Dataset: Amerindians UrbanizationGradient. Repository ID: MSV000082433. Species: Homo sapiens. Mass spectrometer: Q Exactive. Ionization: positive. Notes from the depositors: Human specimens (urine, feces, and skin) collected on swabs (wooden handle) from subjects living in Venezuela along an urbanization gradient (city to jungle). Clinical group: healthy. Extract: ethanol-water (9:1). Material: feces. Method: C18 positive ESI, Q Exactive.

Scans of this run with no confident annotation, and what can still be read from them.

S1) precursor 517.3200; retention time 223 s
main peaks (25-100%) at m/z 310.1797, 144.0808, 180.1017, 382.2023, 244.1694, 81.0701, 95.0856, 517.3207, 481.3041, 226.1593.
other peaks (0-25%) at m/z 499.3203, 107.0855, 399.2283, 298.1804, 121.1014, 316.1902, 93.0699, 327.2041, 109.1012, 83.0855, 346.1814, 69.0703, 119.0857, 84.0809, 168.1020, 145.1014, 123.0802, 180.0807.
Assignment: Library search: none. Formula: undetermined. Low-mass fragments fit 145.1014 C11H13+, 144.0808 C10H10N+, 119.0857 C9H11+, 109.1012 C8H13+, 107.0855 C8H11+, 95.0856 C7H11+, 93.0699 C7H9+, 84.0809 C5H10N+, 83.0855 C6H11+, 81.0701 C6H9+, 69.0703 C5H9+.

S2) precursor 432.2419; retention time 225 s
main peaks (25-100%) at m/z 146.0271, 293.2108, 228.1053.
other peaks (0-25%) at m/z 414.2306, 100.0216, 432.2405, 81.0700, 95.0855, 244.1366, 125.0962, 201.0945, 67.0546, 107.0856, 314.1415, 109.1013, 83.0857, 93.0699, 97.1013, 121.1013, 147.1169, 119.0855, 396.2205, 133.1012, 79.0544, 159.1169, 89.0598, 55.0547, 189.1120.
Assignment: Ion C21H38NO6S+, likely [M+H]+ of C21H37NO6S; structure open. (p = 0.77).
Annotated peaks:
67.0546 C5H7+
81.0700 C6H9+
83.0857 C6H11+
93.0699 C7H9+
95.0855 C7H11+
97.1013 C7H13+
100.0216 C4H6NS+
107.0856 C8H11+
109.1013 C8H13+
119.0855 C9H11+
125.0962 C8H13O+
133.1012 C10H13+
146.0271 C5H8NO2S+
147.1169 C11H15+
201.0945 C10H17O2S+
228.1053 C11H18NO2S+
244.1366 C12H22NO2S+ (C9H16O4 lost)
293.2108 C18H29O3+ (C3H9NO3S lost)
314.1415 C15H24NO4S+ (C6H14O2 lost)
396.2205 C21H34NO4S+ (2 H2O lost)
414.2306 C21H36NO5S+ (H2O lost)
432.2405 C21H38NO6S+ (precursor)

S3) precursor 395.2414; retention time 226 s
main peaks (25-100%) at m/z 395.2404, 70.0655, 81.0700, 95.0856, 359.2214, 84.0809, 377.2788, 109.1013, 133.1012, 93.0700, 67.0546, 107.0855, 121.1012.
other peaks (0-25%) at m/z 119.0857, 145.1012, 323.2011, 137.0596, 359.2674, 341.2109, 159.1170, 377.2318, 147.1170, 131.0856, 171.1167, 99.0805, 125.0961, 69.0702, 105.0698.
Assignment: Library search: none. Formula: undetermined. Losses from the precursor: H2O to 377.2318, HCl to 359.2674, 2 H2O to 359.2214, 3 H2O to 341.2109. Low-mass fragments fit 171.1167 C13H15+, 159.1170 C12H15+, 147.1170 C11H15+, 145.1012 C11H13+, 133.1012 C10H13+, 131.0856 C10H11+, 119.0857 C9H11+, 109.1013 C8H13+, 107.0855 C8H11+, 105.0698 C8H9+, 95.0856 C7H11+, 93.0700 C7H9+, 84.0809 C5H10N+, 81.0700 C6H9+, 70.0655 C4H8N+, 69.0702 C5H9+, 67.0546 C5H7+. Often a marker: 84.0809 (lysine or pipecolate immonium), 70.0655 (proline immonium); isomers are possible.

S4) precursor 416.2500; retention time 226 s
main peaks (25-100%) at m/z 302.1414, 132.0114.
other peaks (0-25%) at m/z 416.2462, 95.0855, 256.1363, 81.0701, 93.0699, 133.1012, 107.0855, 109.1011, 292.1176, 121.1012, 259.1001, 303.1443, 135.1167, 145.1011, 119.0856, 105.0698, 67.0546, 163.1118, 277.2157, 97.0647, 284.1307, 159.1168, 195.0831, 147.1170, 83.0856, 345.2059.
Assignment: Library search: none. Formula: undetermined. Low-mass fragments fit 133.1012 C10H13+, 109.1011 C8H13+, 107.0855 C8H11+, 95.0855 C7H11+, 93.0699 C7H9+, 81.0701 C6H9+.

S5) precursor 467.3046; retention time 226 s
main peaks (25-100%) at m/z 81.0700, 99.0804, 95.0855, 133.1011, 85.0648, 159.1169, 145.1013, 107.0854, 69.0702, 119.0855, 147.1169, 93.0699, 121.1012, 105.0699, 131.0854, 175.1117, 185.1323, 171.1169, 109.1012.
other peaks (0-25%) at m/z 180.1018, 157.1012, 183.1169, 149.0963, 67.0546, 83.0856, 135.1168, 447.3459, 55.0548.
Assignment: Best ion formula, uncertain: C26H43O7+. (p = 0.81).
Annotated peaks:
55.0548 C4H7+
67.0546 C5H7+
69.0702 C5H9+
81.0700 C6H9+
83.0856 C6H11+
85.0648 C5H9O+
93.0699 C7H9+
95.0855 C7H11+
99.0804 C6H11O+
105.0699 C8H9+
107.0854 C8H11+
109.1012 C8H13+
119.0855 C9H11+
131.0854 C10H11+
133.1011 C10H13+
135.1168 C10H15+
145.1013 C11H13+
147.1169 C11H15+
149.0963 C10H13O+
157.1012 C12H13+
159.1169 C12H15+
171.1169 C13H15+
175.1117 C12H15O+
183.1169 C14H15+
185.1323 C14H17+

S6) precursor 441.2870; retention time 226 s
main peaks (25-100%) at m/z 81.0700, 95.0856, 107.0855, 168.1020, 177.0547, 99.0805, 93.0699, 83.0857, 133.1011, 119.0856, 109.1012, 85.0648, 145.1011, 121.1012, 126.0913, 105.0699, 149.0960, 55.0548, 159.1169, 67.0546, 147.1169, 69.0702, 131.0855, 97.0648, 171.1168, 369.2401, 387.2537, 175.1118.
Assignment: Best ion formula, uncertain: C24H41O7+. This ion alone may not settle the call. (p = 0.50).
Annotated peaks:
55.0548 C4H7+
67.0546 C5H7+
69.0702 C5H9+
81.0700 C6H9+
83.0857 C6H11+
85.0648 C5H9O+
93.0699 C7H9+
95.0856 C7H11+
97.0648 C6H9O+
99.0805 C6H11O+
105.0699 C8H9+
107.0855 C8H11+
109.1012 C8H13+
119.0856 C9H11+
131.0855 C10H11+
133.1011 C10H13+
145.1011 C11H13+
147.1169 C11H15+
149.0960 C10H13O+
159.1169 C12H15+
171.1168 C13H15+
175.1118 C12H15O+
177.0547 C10H9O3+
369.2401 C24H33O3+ (H8O4 lost)
387.2537 C24H35O4+ (3 H2O lost)

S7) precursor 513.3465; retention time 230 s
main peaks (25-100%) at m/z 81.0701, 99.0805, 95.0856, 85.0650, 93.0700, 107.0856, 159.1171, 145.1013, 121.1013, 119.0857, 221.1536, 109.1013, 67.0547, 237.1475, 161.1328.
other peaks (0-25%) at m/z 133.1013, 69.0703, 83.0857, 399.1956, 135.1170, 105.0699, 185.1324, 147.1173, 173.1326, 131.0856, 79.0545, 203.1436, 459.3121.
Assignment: Ion C28H49O8+, likely [M+H]+ of C28H48O8; structure open. (p = 0.77).
Annotated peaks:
67.0547 C5H7+
69.0703 C5H9+
79.0545 C6H7+
81.0701 C6H9+
83.0857 C6H11+
85.0650 C5H9O+
93.0700 C7H9+
95.0856 C7H11+
99.0805 C6H11O+
105.0699 C8H9+
107.0856 C8H11+
109.1013 C8H13+
119.0857 C9H11+
131.0856 C10H11+
133.1013 C10H13+
135.1170 C10H15+
145.1013 C11H13+
147.1173 C11H15+
159.1171 C12H15+
161.1328 C12H17+
173.1326 C13H17+
185.1324 C14H17+
203.1436 C14H19O+
221.1536 C14H21O2+
237.1475 C14H21O3+
459.3121 C28H43O5+ (3 H2O lost)

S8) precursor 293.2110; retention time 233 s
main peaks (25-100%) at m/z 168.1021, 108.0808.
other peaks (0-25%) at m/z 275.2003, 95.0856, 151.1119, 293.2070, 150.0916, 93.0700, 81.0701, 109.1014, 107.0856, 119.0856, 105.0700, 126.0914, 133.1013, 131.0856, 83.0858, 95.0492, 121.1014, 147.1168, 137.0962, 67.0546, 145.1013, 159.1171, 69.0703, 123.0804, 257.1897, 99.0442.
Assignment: The ion is C18H29O3+.

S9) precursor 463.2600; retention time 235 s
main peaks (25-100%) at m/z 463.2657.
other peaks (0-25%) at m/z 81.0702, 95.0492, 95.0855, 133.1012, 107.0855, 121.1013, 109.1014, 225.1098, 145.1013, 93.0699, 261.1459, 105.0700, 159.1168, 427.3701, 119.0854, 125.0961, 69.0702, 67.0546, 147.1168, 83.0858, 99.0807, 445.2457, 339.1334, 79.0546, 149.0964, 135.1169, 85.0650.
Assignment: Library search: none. Formula: undetermined. Low-mass fragments fit 159.1168 C12H15+, 147.1168 C11H15+, 145.1013 C11H13+, 135.1169 C10H15+, 133.1012 C10H13+, 119.0854 C9H11+, 109.1014 C8H13+, 107.0855 C8H11+, 105.0700 C8H9+, 95.0855 C7H11+, 93.0699 C7H9+, 83.0858 C6H11+, 81.0702 C6H9+, 79.0546 C6H7+, 69.0702 C5H9+, 67.0546 C5H7+.

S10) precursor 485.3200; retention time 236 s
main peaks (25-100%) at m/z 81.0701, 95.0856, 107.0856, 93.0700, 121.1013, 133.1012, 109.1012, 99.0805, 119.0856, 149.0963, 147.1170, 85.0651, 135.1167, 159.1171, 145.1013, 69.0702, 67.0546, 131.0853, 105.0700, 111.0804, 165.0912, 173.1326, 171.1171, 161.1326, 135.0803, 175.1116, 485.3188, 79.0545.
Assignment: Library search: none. Candidate ion formulas, none certain: C25H45N2O7+ 0.11. Low-mass fragments fit 173.1326 C13H17+, 171.1171 C13H15+, 161.1326 C12H17+, 159.1171 C12H15+, 147.1170 C11H15+, 145.1013 C11H13+, 135.1167 C10H15+, 133.1012 C10H13+, 131.0853 C10H11+, 119.0856 C9H11+, 109.1012 C8H13+, 107.0856 C8H11+, 105.0700 C8H9+, 95.0856 C7H11+, 93.0700 C7H9+, 81.0701 C6H9+, 79.0545 C6H7+, 69.0702 C5H9+, 67.0546 C5H7+.

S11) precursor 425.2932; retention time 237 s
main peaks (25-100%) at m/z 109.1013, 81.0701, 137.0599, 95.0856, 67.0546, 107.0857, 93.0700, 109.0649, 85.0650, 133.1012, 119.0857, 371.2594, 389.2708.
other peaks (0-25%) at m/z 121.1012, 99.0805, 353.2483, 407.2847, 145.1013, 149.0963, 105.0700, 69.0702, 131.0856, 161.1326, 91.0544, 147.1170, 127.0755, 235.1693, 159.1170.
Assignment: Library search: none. Candidate ion formulas, none certain: C21H45O6S+ 0.09. Losses from the precursor: H2O to 407.2847, 2 H2O to 389.2708. Low-mass fragments fit 161.1326 C12H17+, 159.1170 C12H15+, 147.1170 C11H15+, 145.1013 C11H13+, 133.1012 C10H13+, 131.0856 C10H11+, 119.0857 C9H11+, 109.1013 C8H13+, 107.0857 C8H11+, 105.0700 C8H9+, 95.0856 C7H11+, 93.0700 C7H9+, 91.0544 C7H7+, 81.0701 C6H9+, 69.0702 C5H9+, 67.0546 C5H7+. Often a marker: 91.0544 (benzyl or tropylium); isomers are possible.

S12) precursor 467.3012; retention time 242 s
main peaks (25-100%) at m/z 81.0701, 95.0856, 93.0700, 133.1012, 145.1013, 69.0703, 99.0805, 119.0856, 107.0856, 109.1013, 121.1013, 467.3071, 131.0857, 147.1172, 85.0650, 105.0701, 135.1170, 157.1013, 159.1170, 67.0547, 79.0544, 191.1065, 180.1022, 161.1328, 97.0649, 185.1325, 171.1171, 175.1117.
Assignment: Best ion formula, uncertain: C26H43O7+. (p = 0.81).
Annotated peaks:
67.0547 C5H7+
69.0703 C5H9+
79.0544 C6H7+
81.0701 C6H9+
85.0650 C5H9O+
93.0700 C7H9+
95.0856 C7H11+
97.0649 C6H9O+
99.0805 C6H11O+
105.0701 C8H9+
107.0856 C8H11+
109.1013 C8H13+
119.0856 C9H11+
131.0857 C10H11+
133.1012 C10H13+
135.1170 C10H15+
145.1013 C11H13+
147.1172 C11H15+
157.1013 C12H13+
159.1170 C12H15+
161.1328 C12H17+
171.1171 C13H15+
175.1117 C12H15O+
185.1325 C14H17+
191.1065 C12H15O2+

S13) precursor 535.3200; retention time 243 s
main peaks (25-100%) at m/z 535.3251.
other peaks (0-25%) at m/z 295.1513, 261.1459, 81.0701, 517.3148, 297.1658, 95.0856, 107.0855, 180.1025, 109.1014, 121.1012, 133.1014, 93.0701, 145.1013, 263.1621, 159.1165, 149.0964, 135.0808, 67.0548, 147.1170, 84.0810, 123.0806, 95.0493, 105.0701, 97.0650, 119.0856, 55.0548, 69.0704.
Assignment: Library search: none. Formula: undetermined. Low-mass fragments fit 159.1165 C12H15+, 147.1170 C11H15+, 145.1013 C11H13+, 133.1014 C10H13+, 119.0856 C9H11+, 109.1014 C8H13+, 107.0855 C8H11+, 105.0701 C8H9+, 95.0856 C7H11+, 93.0701 C7H9+, 84.0810 C5H10N+, 81.0701 C6H9+, 69.0704 C5H9+, 67.0548 C5H7+, 55.0548 C4H7+. Often a marker: 84.0810 (lysine or pipecolate immonium); isomers are possible.

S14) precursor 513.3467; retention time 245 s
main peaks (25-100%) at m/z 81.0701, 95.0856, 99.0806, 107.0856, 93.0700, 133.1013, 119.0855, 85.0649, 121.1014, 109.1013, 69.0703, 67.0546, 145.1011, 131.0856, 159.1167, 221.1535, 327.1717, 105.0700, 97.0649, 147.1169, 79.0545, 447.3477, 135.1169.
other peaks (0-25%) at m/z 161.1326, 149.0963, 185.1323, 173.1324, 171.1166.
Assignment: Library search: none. Candidate ion formulas, none certain: C34H45N2O2+ 0.13. Low-mass fragments fit 173.1324 C13H17+, 171.1166 C13H15+, 161.1326 C12H17+, 159.1167 C12H15+, 147.1169 C11H15+, 145.1011 C11H13+, 135.1169 C10H15+, 133.1013 C10H13+, 131.0856 C10H11+, 119.0855 C9H11+, 109.1013 C8H13+, 107.0856 C8H11+, 105.0700 C8H9+, 95.0856 C7H11+, 93.0700 C7H9+, 81.0701 C6H9+, 79.0545 C6H7+, 69.0703 C5H9+, 67.0546 C5H7+.

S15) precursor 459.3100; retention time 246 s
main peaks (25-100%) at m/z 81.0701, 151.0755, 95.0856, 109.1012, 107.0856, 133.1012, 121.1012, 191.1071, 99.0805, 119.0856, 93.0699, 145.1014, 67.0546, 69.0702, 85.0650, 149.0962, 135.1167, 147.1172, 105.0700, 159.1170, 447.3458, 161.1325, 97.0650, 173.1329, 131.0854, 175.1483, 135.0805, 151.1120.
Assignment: Best ion formula, uncertain: C28H43O5+. (p = 0.67).
Candidates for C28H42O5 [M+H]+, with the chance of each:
0.15 Sominone, CC1=C(CO)C(=O)OC(C(C)C2CCC3C4CC=C5CC(O)CC(O)C5(C)C4CCC23C)C1
0.85 something else
Annotated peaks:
67.0546 C5H7+
69.0702 C5H9+
81.0701 C6H9+
85.0650 C5H9O+
93.0699 C7H9+
95.0856 C7H11+
97.0650 C6H9O+
99.0805 C6H11O+
105.0700 C8H9+
107.0856 C8H11+
109.1012 C8H13+
119.0856 C9H11+
131.0854 C10H11+
133.1012 C10H13+
135.0805 C9H11O+
135.1167 C10H15+
145.1014 C11H13+
147.1172 C11H15+
149.0962 C10H13O+
151.0755 C9H11O2+
151.1120 C10H15O+
159.1170 C12H15+
161.1325 C12H17+
173.1329 C13H17+
175.1483 C13H19+
191.1071 C12H15O2+

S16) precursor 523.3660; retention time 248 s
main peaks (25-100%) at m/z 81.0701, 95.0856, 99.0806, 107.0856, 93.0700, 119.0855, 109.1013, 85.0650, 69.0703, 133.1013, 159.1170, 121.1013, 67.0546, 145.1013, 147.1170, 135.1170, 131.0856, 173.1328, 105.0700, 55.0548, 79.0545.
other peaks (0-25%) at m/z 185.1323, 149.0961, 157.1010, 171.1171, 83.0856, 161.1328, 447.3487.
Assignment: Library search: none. Candidate ion formulas, none certain: C30H51O7+ 0.18. Low-mass fragments fit 173.1328 C13H17+, 171.1171 C13H15+, 161.1328 C12H17+, 159.1170 C12H15+, 157.1010 C12H13+, 147.1170 C11H15+, 145.1013 C11H13+, 135.1170 C10H15+, 133.1013 C10H13+, 131.0856 C10H11+, 119.0855 C9H11+, 109.1013 C8H13+, 107.0856 C8H11+, 105.0700 C8H9+, 95.0856 C7H11+, 93.0700 C7H9+, 83.0856 C6H11+, 81.0701 C6H9+, 79.0545 C6H7+, 69.0703 C5H9+, 67.0546 C5H7+, 55.0548 C4H7+.

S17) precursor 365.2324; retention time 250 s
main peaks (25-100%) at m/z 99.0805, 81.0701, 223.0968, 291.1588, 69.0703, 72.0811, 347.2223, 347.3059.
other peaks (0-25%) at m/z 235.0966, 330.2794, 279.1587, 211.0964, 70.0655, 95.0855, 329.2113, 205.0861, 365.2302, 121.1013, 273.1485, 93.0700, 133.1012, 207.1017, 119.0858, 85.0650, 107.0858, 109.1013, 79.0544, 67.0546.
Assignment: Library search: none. Candidate ion formulas, none certain: C22H29N4O+ 0.33. Losses from the precursor: H2O to 347.2223. Low-mass fragments fit 133.1012 C10H13+, 119.0858 C9H11+, 109.1013 C8H13+, 107.0858 C8H11+, 95.0855 C7H11+, 93.0700 C7H9+, 81.0701 C6H9+, 79.0544 C6H7+, 72.0811 C4H10N+, 70.0655 C4H8N+, 69.0703 C5H9+, 67.0546 C5H7+.

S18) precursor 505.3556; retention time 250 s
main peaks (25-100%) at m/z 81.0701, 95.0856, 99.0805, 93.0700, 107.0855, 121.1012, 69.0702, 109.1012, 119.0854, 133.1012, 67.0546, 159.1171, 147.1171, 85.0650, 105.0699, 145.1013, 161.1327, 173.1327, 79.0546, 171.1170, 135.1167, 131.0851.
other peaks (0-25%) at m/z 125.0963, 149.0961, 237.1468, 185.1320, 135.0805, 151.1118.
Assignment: Best ion formula, uncertain: C30H49O6+. This scan alone may not settle the call. (p = 0.76).
Annotated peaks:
67.0546 C5H7+
69.0702 C5H9+
79.0546 C6H7+
81.0701 C6H9+
85.0650 C5H9O+
93.0700 C7H9+
95.0856 C7H11+
99.0805 C6H11O+
105.0699 C8H9+
107.0855 C8H11+
109.1012 C8H13+
119.0854 C9H11+
125.0963 C8H13O+
131.0851 C10H11+
133.1012 C10H13+
135.0805 C9H11O+
135.1167 C10H15+
145.1013 C11H13+
147.1171 C11H15+
149.0961 C10H13O+
151.1118 C10H15O+
159.1171 C12H15+
161.1327 C12H17+
171.1170 C13H15+
173.1327 C13H17+
185.1320 C14H17+
237.1468 C14H21O3+

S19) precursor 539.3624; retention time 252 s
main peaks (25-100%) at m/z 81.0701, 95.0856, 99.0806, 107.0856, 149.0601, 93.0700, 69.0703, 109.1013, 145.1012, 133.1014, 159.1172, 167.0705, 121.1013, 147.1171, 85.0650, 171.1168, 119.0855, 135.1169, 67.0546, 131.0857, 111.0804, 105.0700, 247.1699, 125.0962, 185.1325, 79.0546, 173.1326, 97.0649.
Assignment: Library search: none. Candidate ion formulas, none certain: C36H47N2O2+ 0.11. Low-mass fragments fit 173.1326 C13H17+, 171.1168 C13H15+, 159.1172 C12H15+, 147.1171 C11H15+, 145.1012 C11H13+, 135.1169 C10H15+, 133.1014 C10H13+, 131.0857 C10H11+, 119.0855 C9H11+, 109.1013 C8H13+, 107.0856 C8H11+, 105.0700 C8H9+, 95.0856 C7H11+, 93.0700 C7H9+, 81.0701 C6H9+, 79.0546 C6H7+, 69.0703 C5H9+, 67.0546 C5H7+.
